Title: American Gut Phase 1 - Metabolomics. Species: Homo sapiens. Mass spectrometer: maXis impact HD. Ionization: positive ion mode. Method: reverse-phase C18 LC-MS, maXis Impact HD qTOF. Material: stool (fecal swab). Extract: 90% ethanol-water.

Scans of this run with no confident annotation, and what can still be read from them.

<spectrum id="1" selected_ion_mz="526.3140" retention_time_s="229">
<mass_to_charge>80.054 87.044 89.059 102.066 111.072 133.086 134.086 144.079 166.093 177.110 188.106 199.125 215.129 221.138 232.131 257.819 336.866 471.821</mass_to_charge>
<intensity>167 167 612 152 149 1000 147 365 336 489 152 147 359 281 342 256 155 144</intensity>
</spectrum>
Fragments with one fitting formula: 89.059 C4H9O2+, 87.044 C4H7O2+. Possible markers: 89.059 (polyethylene glycol unit).

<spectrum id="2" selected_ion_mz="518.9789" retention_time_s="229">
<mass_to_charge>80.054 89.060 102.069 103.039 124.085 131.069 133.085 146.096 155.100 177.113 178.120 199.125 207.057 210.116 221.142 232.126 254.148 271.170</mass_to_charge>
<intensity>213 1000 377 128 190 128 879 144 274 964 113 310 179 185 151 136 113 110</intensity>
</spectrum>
Fragments with one fitting formula: 146.096 C10H12N+, 103.039 C4H7O3+, 89.060 C4H9O2+. Possible markers: 89.060 (polyethylene glycol unit).

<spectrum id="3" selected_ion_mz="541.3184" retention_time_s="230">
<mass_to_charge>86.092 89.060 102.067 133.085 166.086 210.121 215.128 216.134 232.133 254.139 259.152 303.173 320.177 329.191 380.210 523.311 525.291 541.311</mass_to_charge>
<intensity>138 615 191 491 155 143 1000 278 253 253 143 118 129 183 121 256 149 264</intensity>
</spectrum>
Likely formula C25H48O12 ([M+H]+, ion C25H49O12+). This scan alone may not settle the call. (p = 0.77).
Chance of each structure for C25H48O12 [M+H]+: O=C(O)CCCCCCCC(=O)OCCOCCOCCOCCOCCOCCOCCOCCO (in silico) (14%); none of these (86%)

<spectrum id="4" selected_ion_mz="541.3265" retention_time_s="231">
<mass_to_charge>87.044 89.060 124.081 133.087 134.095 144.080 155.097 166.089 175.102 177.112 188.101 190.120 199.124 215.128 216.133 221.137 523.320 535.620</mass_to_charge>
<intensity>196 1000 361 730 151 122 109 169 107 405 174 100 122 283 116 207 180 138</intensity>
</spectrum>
Fragments with one fitting formula: 89.060 C4H9O2+, 87.044 C4H7O2+. Possible markers: 89.060 (polyethylene glycol unit).

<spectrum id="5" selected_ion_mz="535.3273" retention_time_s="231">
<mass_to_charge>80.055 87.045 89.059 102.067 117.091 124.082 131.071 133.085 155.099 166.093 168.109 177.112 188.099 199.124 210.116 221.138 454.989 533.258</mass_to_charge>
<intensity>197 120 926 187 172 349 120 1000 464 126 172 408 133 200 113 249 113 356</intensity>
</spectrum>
Ion formula probably C30H47O8+. This scan alone may not settle the call. (p = 0.76)

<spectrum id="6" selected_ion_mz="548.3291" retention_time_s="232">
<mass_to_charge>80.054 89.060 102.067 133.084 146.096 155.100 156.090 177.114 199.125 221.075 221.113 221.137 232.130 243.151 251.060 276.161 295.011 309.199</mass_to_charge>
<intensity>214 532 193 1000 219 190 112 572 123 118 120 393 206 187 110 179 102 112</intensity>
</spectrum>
Fragments with one fitting formula: 146.096 C10H12N+, 89.060 C4H9O2+. Possible markers: 89.060 (polyethylene glycol unit).

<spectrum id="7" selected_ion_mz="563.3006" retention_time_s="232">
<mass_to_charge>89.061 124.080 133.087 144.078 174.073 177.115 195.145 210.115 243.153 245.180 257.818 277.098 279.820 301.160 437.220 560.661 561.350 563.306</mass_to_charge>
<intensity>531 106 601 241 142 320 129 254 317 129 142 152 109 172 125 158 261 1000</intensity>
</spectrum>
Ion formula probably C25H48NaO12+. This ion alone may not settle the call.

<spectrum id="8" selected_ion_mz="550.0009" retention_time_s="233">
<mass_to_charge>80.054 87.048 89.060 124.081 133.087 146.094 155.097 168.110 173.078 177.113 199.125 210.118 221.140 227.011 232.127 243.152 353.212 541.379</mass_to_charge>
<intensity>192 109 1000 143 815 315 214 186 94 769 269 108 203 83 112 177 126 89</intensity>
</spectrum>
Fragments with one fitting formula: 89.060 C4H9O2+. Possible markers: 89.060 (polyethylene glycol unit).

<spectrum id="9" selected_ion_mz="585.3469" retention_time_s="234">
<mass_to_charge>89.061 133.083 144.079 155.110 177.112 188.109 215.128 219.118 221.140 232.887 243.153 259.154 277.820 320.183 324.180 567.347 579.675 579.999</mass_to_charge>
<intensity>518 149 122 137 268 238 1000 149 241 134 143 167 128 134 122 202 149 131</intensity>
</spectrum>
Ion formula probably C27H53O13+. This scan alone may not settle the call.

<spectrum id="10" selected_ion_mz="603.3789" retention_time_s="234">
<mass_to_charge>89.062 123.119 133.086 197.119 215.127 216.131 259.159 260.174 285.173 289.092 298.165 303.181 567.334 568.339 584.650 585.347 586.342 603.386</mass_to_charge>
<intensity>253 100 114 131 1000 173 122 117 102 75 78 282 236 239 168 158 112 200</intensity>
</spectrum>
Losses from the precursor: H2O + NH3 to 568.339. Fragments with one fitting formula: 133.086 C6H13O3+.

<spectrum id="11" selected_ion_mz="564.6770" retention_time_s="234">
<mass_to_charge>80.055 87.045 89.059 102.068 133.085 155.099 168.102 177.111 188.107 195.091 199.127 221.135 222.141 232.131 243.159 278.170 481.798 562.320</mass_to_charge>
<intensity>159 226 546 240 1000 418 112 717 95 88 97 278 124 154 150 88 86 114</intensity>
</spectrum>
Fragments with one fitting formula: 89.059 C4H9O2+. Possible markers: 89.059 (polyethylene glycol unit).

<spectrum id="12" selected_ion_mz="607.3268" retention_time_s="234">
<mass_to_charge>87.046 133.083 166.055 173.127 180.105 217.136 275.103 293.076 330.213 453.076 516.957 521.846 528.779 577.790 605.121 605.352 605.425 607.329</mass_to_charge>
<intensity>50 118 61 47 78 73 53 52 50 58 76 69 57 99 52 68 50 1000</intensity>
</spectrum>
Ion formula probably C27H52NaO13+. This ion alone may not settle the call.

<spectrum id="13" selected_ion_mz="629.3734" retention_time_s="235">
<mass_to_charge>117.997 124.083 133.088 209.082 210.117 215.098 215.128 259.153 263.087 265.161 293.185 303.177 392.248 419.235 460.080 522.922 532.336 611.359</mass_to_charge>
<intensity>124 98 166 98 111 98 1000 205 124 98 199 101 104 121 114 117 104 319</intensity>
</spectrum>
Likely formula C29H56O14 ([M+H]+, ion C29H57O14+). This scan alone may not settle the call. (p = 0.75).
Chance of each structure for C29H56O14 [M+H]+: C#CCOCCOCCOCCOCCOCCOCCOCCOCCOCCOCCOCCOCCOCCO (35%); none of these (65%)

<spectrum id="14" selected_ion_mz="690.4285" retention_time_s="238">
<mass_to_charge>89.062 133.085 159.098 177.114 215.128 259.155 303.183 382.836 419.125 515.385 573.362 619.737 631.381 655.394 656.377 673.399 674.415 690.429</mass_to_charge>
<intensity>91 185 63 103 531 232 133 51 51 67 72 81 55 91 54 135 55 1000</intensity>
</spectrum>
Ion formula probably C31H64NO15+. This scan alone may not settle the call. (p = 0.88)

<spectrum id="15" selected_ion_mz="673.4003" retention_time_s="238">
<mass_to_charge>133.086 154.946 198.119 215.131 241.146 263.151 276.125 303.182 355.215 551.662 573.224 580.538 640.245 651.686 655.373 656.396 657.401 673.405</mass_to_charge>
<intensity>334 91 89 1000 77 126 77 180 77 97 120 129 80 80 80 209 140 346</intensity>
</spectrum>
Ion formula probably C31H61O15+. This scan alone may not settle the call.

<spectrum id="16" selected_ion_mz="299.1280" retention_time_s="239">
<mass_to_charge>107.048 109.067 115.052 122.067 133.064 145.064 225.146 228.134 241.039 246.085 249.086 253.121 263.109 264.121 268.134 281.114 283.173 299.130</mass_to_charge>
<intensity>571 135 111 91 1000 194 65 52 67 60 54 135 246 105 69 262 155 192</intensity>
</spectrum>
Peaks explained: 253.121 C17H17O2+, 145.064 C10H9O+, 133.064 C9H9O+, 107.048 C7H7O+. Tentatively Enterolactone, O=C1OCC(Cc2cccc(O)c2)C1Cc1cccc(O)c1 (C18H18O4, [M+H]+). (p = 0.58).
Chance of each structure for C18H18O4 [M+H]+: Enterolactone, O=C1OCC(Cc2cccc(O)c2)C1Cc1cccc(O)c1 (58%); 3,4-bis[(4-hydroxyphenyl)methyl]oxolan-2-one, O=C1OCC(Cc2ccc(O)cc2)C1Cc1ccc(O)cc1 (6%); none of these (36%)

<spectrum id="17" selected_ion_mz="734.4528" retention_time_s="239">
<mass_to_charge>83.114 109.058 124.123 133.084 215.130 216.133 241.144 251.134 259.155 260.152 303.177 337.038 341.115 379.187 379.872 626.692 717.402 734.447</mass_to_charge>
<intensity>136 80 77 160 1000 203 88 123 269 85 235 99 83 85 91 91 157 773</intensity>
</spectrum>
No confident match or formula.

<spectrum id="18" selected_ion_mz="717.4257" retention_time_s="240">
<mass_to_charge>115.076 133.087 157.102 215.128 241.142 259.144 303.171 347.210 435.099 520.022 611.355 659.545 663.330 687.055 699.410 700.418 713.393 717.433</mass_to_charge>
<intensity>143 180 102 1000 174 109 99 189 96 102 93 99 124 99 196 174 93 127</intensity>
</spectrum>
Likely formula C33H64O16 ([M+H]+, ion C33H65O16+). This scan alone may not settle the call. (p = 0.91).
Chance of each structure for C33H64O16 [M+H]+: O=C(O)CCCCCCCC(=O)OCCOCCOCCOCCOCCOCCOCCOCCOCCOCCOCCOCCO (in silico) (19%); none of these (81%)

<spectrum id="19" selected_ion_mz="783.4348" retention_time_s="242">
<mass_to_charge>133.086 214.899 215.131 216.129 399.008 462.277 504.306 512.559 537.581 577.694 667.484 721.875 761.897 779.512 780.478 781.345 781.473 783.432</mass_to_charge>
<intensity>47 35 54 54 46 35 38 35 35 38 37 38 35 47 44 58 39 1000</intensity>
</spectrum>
The ion is C35H68NaO17+. This ion alone may not settle the call.

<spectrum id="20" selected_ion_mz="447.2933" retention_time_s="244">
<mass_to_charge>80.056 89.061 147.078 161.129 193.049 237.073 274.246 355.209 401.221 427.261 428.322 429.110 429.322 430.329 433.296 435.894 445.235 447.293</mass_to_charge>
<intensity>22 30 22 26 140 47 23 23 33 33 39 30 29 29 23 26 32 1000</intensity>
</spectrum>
Ion formula probably C21H44NaO8+. This ion alone may not settle the call.

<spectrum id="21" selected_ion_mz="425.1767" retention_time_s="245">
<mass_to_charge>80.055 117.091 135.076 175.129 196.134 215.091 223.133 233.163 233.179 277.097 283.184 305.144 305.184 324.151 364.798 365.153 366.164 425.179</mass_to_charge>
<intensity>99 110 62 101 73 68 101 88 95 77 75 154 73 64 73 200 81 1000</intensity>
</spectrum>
Ion formula probably C19H30NaO9+. This scan alone may not settle the call.

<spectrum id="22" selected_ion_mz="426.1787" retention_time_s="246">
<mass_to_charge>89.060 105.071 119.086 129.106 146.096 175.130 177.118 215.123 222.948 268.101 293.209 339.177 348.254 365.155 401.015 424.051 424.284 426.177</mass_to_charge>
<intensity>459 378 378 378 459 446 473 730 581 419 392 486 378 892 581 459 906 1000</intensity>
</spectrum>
Fragments with one fitting formula: 146.096 C10H12N+, 119.086 C9H11+, 89.060 C4H9O2+. Possible markers: 89.060 (polyethylene glycol unit).

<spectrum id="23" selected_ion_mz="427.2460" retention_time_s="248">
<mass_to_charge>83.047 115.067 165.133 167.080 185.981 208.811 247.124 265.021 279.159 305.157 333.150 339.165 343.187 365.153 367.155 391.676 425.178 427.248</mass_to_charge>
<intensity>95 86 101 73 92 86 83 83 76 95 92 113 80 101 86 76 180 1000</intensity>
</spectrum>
Ion formula probably C26H35O5+. This scan alone may not settle the call.

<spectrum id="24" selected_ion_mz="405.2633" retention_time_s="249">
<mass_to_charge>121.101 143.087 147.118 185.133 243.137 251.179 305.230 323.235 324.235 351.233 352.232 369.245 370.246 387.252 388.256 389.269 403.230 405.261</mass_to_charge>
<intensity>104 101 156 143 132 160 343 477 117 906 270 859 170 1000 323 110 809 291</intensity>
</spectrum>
The ion is C24H37O5+. This scan alone may not settle the call. (p = 0.97).
Chance of each structure for C24H36O5 [M+H]+: 2beta,3beta-Dihydroxy-6-oxo-5alpha-chol-7-en-24-oic acid, CC(CCC(=O)O)C1CCC2C3=CC(=O)C4CC(O)C(O)CC4(C)C3CCC21C (13%); 3alpha-Hydroxy-1,7-dioxo-5beta-cholan-24-oic Acid, CC(CCC(=O)O)C1CCC2C3C(=O)CC4CC(O)CC(=O)C4(C)C3CCC12C (6%); CC(CCC(=O)O)C1CCC2C3C(=CC(=O)C12C)C1(C)CCC(O)CC1CC3O (4%); none of these (77%)

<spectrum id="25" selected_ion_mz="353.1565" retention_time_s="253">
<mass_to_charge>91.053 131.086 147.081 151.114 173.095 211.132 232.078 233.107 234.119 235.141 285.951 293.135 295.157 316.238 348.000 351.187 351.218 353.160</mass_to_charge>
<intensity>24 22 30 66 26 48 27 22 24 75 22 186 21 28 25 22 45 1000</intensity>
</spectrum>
Losses from the precursor: C2H4O2 to 293.135. Fragments with one fitting formula: 131.086 C10H11+.
